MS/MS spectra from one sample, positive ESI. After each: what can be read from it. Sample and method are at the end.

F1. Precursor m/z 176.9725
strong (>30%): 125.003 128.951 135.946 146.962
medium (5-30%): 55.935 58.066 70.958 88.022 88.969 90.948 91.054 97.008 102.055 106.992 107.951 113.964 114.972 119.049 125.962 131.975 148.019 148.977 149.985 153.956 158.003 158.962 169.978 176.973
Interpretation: Likely inorganic or metal-containing ion. RT = 28 s

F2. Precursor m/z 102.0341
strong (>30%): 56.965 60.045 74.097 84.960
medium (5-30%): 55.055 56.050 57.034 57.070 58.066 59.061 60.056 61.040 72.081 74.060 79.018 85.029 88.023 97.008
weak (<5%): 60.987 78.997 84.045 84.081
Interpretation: Not annotated. RT = 29 s

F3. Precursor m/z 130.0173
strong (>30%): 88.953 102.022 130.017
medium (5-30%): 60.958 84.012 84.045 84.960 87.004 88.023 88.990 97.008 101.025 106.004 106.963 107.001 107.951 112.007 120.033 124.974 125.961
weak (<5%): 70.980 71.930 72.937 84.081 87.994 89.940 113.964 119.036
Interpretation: Neutral losses: CO to 102.022, C2H7N to 84.960. RT = 32 s

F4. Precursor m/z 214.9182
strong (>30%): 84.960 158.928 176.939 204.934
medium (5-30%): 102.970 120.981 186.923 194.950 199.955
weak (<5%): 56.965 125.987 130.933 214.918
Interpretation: Likely inorganic or metal-containing ion. RT = 32 s

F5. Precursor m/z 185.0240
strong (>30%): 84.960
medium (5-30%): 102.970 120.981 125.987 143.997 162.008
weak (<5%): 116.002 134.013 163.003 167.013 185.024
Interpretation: Reads as calcium adduct ion (CaC5H9N2O3+). RT = 32 s

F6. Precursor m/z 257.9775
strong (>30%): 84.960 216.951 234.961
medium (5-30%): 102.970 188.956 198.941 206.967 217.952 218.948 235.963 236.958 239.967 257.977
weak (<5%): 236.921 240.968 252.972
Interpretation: Likely inorganic or metal-containing ion. RT = 32 s

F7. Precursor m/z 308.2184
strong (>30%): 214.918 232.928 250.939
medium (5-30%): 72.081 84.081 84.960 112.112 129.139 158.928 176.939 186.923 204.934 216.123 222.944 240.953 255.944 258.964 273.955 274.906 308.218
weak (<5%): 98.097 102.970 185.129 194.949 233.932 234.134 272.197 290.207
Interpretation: By mass alone: 129.139 C7H17N2+, 112.112 C7H14N+, 84.081 C5H10N+, 72.081 C4H10N+. RT = 32 s

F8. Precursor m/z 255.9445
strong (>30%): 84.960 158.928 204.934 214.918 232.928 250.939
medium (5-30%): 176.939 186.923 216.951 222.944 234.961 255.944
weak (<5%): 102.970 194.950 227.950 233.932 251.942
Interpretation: Likely inorganic or metal-containing ion. RT = 33 s

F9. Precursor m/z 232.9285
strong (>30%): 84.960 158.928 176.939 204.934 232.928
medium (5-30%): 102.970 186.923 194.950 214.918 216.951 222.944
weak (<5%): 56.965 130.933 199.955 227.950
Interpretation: Likely inorganic or metal-containing ion. RT = 33 s

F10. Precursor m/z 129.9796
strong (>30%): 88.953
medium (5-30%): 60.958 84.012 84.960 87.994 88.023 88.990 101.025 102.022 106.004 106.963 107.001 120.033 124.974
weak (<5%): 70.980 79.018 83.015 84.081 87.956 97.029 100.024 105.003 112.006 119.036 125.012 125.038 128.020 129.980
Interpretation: Reads as nickel adduct ion (NiC3H6NO+). RT = 33 s

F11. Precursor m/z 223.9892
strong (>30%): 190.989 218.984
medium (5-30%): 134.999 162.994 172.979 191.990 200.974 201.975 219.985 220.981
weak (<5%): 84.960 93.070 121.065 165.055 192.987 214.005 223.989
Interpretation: Likely metal adduct ion. RT = 33 s

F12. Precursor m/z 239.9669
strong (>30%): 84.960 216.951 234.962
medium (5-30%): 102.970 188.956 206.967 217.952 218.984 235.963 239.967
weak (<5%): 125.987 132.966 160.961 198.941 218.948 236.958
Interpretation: Likely inorganic or metal-containing ion. RT = 34 s

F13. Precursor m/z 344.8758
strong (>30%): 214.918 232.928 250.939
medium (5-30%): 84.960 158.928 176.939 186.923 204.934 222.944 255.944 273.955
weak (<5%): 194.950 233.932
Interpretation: Likely inorganic or metal-containing ion. RT = 34 s

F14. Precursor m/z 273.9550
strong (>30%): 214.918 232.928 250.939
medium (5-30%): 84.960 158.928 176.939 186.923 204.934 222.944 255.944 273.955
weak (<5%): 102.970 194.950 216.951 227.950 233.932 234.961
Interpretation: Likely inorganic or metal-containing ion. RT = 34 s

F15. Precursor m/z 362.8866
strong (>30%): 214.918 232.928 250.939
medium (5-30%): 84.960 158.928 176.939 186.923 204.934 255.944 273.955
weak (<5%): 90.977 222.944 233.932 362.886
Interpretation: Likely inorganic or metal-containing ion. RT = 34 s

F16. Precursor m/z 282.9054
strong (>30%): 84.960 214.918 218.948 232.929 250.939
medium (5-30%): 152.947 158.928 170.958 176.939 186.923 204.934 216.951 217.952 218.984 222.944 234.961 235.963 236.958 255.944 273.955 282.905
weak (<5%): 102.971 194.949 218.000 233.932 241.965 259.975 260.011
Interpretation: Likely inorganic or metal-containing ion. RT = 35 s

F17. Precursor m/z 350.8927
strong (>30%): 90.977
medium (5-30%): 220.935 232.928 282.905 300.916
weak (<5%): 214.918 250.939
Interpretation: Likely inorganic or metal-containing ion. RT = 35 s

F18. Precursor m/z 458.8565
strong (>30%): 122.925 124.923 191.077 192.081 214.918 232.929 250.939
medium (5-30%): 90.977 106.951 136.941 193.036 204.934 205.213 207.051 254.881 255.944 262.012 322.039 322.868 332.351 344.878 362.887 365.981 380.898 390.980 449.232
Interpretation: Likely inorganic or metal-containing ion. RT = 35 s

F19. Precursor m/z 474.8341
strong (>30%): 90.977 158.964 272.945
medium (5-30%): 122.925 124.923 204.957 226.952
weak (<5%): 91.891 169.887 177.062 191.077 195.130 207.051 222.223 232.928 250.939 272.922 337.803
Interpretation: Likely inorganic or metal-containing ion. RT = 35 s

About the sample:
Species: Rattus norvegicus
Acquired on: Q Exactive
Sex: male
Dataset: Nicotine Feeding Response Metabolomics
